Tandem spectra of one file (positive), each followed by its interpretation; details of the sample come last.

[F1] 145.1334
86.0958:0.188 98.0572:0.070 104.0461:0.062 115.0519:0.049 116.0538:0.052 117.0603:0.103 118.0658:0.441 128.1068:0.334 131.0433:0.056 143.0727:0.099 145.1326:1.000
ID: Losses from the precursor: NH3 to 128.1068. Small ions: 128.1068 C7H14NO+, 86.0958 C5H12N+. Retention time: 138 s.

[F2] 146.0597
86.0952:0.088 91.0529:0.039 97.0265:0.021 99.0610:0.033 112.1123:0.023 116.0749:0.043 117.0556:0.103 118.0650:0.555[C8H8N+ (CO lost)] 120.0822:0.025 122.0147:0.023 127.0738:0.020 127.1228:0.034 128.1055:0.026 146.0600:1.000[C9H8NO+ (precursor)]
ID: The ion is C9H8NO+. This scan alone may not settle the call. (p = 0.98). Retention time: 140 s.

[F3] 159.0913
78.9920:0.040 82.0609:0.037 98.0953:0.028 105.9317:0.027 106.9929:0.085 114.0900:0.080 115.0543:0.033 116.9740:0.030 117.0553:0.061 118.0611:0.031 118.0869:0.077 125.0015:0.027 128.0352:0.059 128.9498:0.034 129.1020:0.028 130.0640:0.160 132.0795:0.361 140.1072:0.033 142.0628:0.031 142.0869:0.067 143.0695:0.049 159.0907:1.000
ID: The ion is C10H11N2+. This scan alone may not settle the call. Retention time: 140 s.

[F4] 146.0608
85.0655:0.039 86.0987:0.053 87.0411:0.045 104.0106:0.029 107.0481:0.047[C7H7O+ (C2HN lost)] 117.0663:0.026 118.0652:0.606[C8H8N+ (CO lost)] 119.0547:0.035 128.0556:0.041 128.1052:0.030 129.1388:0.101 130.0854:0.038 146.0592:1.000[C9H8NO+ (precursor)]
ID: The ion is C9H8NO+. This scan alone may not settle the call. (p = 0.91). Retention time: 141 s.

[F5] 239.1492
84.0806:0.016 86.0984:0.019 87.0432:0.016 89.0338:0.020 89.0596:1.000[C4H9O2+ (piece *CCOCCO)] 90.0631:0.025 110.0730:0.014 121.0866:0.015 133.0847:0.979 151.0966:0.112[C6H15O4+ (piece *OCCOCCOCCO)] 163.0402:0.018 177.1128:0.146[C8H17O4+ (piece *CCOCCOCCOCCO)] 194.1346:0.014 195.1210:0.066 196.1310:0.029 199.0771:0.021 200.0398:0.019 207.1127:0.017 208.0729:0.023 221.1450:0.032 224.0935:0.016 239.1493:0.795[C10H23O6+ (precursor)]
ID: [M+H]+ of C10H22O6, probably pentaethylene glycol, OCCOCCOCCOCCOCCO. Likely class: Organooxygen compounds. This scan alone may not settle the call. (p = 0.86). Retention time: 143 s.
Ranked candidates for C10H22O6 [M+H]+: 86% pentaethylene glycol, OCCOCCOCCOCCOCCO | 14% none of these

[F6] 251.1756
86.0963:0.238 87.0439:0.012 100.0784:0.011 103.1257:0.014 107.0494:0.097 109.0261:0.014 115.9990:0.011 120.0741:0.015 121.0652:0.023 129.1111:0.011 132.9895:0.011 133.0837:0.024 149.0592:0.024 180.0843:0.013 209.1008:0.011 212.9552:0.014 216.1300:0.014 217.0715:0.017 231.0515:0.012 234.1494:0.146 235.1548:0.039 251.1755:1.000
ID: Losses from the precursor: NH3 to 234.1494. Candidate ion formulas, none certain: C14H23N2O2+ (score 0.95, explains 48%). The first would be C14H22N2O2 as [M+H]+. Under C14H23N2O2+: peaks explained: 234.1494 C14H20NO2+, 149.0592 C9H9O2+, 121.0652 C8H9O+, 107.0494 C7H7O+, 87.0439 C4H7O2+, 86.0963 C5H12N+. Retention time: 143 s.

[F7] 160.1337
83.0854:0.109[C6H11+ (C2H7NO2 lost)] 86.0950:0.037 97.0979:0.030 101.0488:0.037 106.9891:0.047 107.0737:0.025 114.0901:0.032 114.1270:0.029[C7H16N+ (CH2O2 lost)] 118.0835:0.024 124.1115:0.058[C8H14N+ (2 H2O lost)] 125.0020:0.033 125.0967:0.145[C8H13O+ (H2O + NH3 lost)] 141.9571:0.051 142.0955:0.043 142.1224:0.676[C8H16NO+ (H2O lost)] 143.1074:0.128[C8H15O2+ (NH3 lost)] 143.1329:0.049 146.9627:0.030 148.0559:0.034 153.9550:0.033 160.1328:1.000[C8H18NO2+ (precursor)]
ID: The ion is C8H18NO2+. Likely class: Carboxylic acids and derivatives. This scan alone may not settle the call. (p = 0.98). Retention time: 143 s.

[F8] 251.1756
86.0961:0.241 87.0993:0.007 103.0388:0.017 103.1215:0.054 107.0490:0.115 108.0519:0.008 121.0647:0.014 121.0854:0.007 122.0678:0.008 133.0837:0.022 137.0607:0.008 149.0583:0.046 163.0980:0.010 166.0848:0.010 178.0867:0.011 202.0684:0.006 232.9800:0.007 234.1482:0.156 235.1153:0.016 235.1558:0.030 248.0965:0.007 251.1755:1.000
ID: Losses from the precursor: NH3 to 234.1482. Candidate ion formulas, none certain: C14H23N2O2+ (score 0.95, explains 50%). The first would be C14H22N2O2 as [M+H]+. Under C14H23N2O2+: peaks explained: 234.1482 C14H20NO2+, 178.0867 C10H12NO2+, 121.0647 C8H9O+, 107.0490 C7H7O+, 86.0961 C5H12N+. Retention time: 145 s.

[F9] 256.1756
89.0594:0.284[C4H9O2+] 90.0623:0.026 133.0856:0.237[C6H13O3+] 134.0893:0.016 151.0956:0.026 177.1117:0.048[C8H17O4+ (C2H9NO2 lost)] 195.1245:0.024 221.1367:0.016 239.1491:1.000[C10H23O6+ (NH3 lost)] 240.1517:0.142 241.1519:0.014
ID: [M+NH4]+ of C10H22O6; probably pentaethylene glycol, OCCOCCOCCOCCOCCO or a near isomer. Likely class: Organooxygen compounds. (p = 0.73). Retention time: 145 s.
Ranked candidates for C10H22O6 [M+NH4]+: 44% pentaethylene glycol, OCCOCCOCCOCCOCCO | 56% none of these

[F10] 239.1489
75.0437:0.011 89.0590:1.000[C4H9O2+] 90.0653:0.017 107.0685:0.038 133.0853:0.948[C6H13O3+] 134.0905:0.042 134.9923:0.011 151.0983:0.118 168.0900:0.015 171.0995:0.013 177.1123:0.170[C8H17O4+ (C2H6O2 lost)] 178.1154:0.014 180.0603:0.011 193.0824:0.014 195.1223:0.071[C8H19O5+ (C2H4O lost)] 205.0940:0.013 209.0978:0.014 216.9863:0.013 217.1024:0.012 225.1308:0.013 229.9435:0.012 239.1492:0.743[C10H23O6+ (precursor)]
ID: [M+H]+ of C10H22O6; probably pentaethylene glycol, OCCOCCOCCOCCOCCO or a near isomer. Likely class: Organooxygen compounds. (p = 0.81). Retention time: 145 s.
Ranked candidates for C10H22O6 [M+H]+: 45% pentaethylene glycol, OCCOCCOCCOCCOCCO | 55% none of these

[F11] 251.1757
86.0961:0.182[C5H12N+] 87.0989:0.009 89.0565:0.008 103.0373:0.006 103.1218:0.042[C5H15N2+] 107.0482:0.089[C7H7O+] 108.0522:0.010 121.0642:0.021[C8H9O+] 149.0229:0.006 149.0598:0.022[C9H9O2+] 150.0659:0.007 161.0631:0.009 166.0838:0.009 172.0794:0.007 178.0879:0.008 201.9227:0.006 218.0050:0.005 234.1496:0.140 235.1429:0.007 240.0398:0.005 248.0868:0.009 251.1753:1.000[C14H23N2O2+ (precursor)]
ID: C14H23N2O2+; most likely C14H22N2O2 as [M+H]+. No structure assigned. (p = 0.87). Retention time: 145 s.
Ranked candidates for C14H22N2O2 [M+H]+: 22% NCCCCCNC(=O)CCc1ccc(O)cc1 (in silico) | 78% none of these

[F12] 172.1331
84.0783:0.017 84.9581:0.017 86.0610:0.018 87.0985:0.015 93.0708:0.010 95.0838:0.038 109.0932:0.018 116.0737:0.021 119.0858:0.067[C9H11+ (2 H2O + NH3 lost)] 125.9843:0.018 126.0898:0.014 129.1001:0.010 136.1089:0.032 137.0968:0.215[C9H13O+ (H2O + NH3 lost)] 138.1001:0.030 145.9539:0.026 148.0208:0.032 154.1227:0.523[C9H16NO+ (H2O lost)] 155.0129:0.013 155.1107:0.051 169.0496:0.015 172.1327:1.000[C9H18NO2+ (precursor)]
ID: [M+H]+ of C9H17NO2; a weak lead is gabapentin, NCC1(CC(=O)O)CCCCC1 or something close to it. This scan alone may not settle the call. (p = 0.54). Retention time: 146 s.
Ranked candidates for C9H17NO2 [M+H]+: 40% gabapentin, NCC1(CC(=O)O)CCCCC1 | 60% none of these

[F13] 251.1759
86.0962:0.175[C5H12N+] 102.9808:0.006 103.1224:0.027[C5H15N2+] 107.0481:0.077[C7H7O+] 108.0511:0.008 121.0652:0.011[C8H9O+] 121.0866:0.007 131.0702:0.007 149.0596:0.019[C9H9O2+] 154.0837:0.005 207.1243:0.009 233.1013:0.008 234.1484:0.144[C14H20NO2+ (NH3 lost)] 235.1198:0.006 235.1507:0.020 251.1748:1.000[C14H23N2O2+ (precursor)]
ID: C14H23N2O2+; most likely C14H22N2O2 as [M+H]+. No structure assigned. (p = 0.88). Retention time: 146 s.
Ranked candidates for C14H22N2O2 [M+H]+: 22% NCCCCCNC(=O)CCc1ccc(O)cc1 (in silico) | 78% none of these

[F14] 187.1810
85.0656:0.041[C5H9O+] 86.0959:0.250[C5H12N+] 95.0368:0.016 103.1188:0.013 114.9660:0.025 118.0657:0.019 119.9727:0.016 123.0748:0.026 127.0348:0.022 128.9532:0.022 140.1083:0.025 145.9281:0.016 145.9535:0.021 146.0598:0.035 163.1201:0.023 163.9342:0.030 170.1541:0.244[C10H20NO+ (NH3 lost)] 171.1521:0.023 181.9478:0.033 187.1804:1.000[C10H23N2O+ (precursor)]
ID: C10H23N2O+; most likely C10H22N2O as [M+H]+. No structure assigned. Likely class: Carboximidic acids and derivatives. This scan alone may not settle the call. (p = 0.92). Retention time: 148 s.

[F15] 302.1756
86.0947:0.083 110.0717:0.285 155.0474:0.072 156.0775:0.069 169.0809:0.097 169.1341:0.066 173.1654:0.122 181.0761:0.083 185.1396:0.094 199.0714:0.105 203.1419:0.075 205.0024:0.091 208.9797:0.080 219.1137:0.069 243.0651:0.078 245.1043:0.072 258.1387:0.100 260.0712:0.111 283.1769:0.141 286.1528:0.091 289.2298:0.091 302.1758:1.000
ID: Tentative composition C18H24NO3+. Retention time: 148 s.

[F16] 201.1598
86.0970:0.181[C5H12N+] 100.0751:0.050[C5H10NO+] 114.9741:0.035 121.0285:0.034 128.1065:0.215[C7H14NO+ (C3H7NO lost)] 128.9506:0.031 131.1233:0.061 133.0567:0.065 135.9462:0.081 142.1203:0.134 145.1338:0.579[C7H17N2O+ (C3H4O lost)] 146.1376:0.147 156.0865:0.038 159.1505:0.200 189.0525:0.035 192.0740:0.024 201.1602:1.000[C10H21N2O2+ (precursor)]
ID: C10H21N2O2+; most likely C10H20N2O2 as [M+H]+. No structure assigned. This scan alone may not settle the call. (p = 0.83). Retention time: 150 s.

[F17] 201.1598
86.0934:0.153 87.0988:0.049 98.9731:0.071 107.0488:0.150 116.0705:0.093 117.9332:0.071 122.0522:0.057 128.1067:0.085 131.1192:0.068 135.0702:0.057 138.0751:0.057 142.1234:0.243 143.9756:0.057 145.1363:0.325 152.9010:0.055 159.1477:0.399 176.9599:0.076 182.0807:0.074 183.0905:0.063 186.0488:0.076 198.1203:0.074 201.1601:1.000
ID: C10H21N2O2+; most likely C10H20N2O2 as [M+H]+. No structure assigned. Retention time: 152 s.

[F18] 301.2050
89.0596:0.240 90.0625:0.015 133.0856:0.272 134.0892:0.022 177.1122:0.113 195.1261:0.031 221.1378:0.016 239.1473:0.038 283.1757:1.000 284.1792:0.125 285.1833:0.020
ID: Small ions: 89.0596 C4H9O2+. Retention time: 152 s.

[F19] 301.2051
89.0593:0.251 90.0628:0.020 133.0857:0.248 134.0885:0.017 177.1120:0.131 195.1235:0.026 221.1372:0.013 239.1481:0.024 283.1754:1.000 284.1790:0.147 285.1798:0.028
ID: Small ions: 89.0593 C4H9O2+. Retention time: 152 s.

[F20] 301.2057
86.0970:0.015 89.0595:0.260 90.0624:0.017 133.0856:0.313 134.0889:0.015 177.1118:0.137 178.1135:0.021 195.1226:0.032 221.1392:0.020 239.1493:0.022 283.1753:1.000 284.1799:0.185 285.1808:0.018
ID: Small ions: 89.0595 C4H9O2+. Retention time: 154 s.

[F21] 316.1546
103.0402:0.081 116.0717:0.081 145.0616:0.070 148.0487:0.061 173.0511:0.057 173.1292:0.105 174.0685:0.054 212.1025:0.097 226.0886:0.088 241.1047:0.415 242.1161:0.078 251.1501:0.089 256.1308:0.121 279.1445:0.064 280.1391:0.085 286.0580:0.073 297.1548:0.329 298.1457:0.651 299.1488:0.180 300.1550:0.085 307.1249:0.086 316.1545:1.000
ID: The ion is C18H22NO4+. Retention time: 156 s.

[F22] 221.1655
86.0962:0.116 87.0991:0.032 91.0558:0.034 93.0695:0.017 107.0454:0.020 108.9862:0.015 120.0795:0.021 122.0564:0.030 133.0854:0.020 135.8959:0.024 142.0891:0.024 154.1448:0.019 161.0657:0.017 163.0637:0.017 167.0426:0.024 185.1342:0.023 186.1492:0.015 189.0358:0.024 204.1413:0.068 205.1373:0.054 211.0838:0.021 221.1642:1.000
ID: The ion is C13H21N2O+. This scan alone may not settle the call. Retention time: 157 s.

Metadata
Organism: Homo sapiens
MS platform: maXis impact HD
Preparation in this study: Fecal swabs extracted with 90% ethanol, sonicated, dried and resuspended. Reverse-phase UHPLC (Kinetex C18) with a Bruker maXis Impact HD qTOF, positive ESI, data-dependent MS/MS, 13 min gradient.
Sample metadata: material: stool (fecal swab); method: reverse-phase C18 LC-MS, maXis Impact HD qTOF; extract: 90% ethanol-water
Study: American Gut Phase 1 - Metabolomics
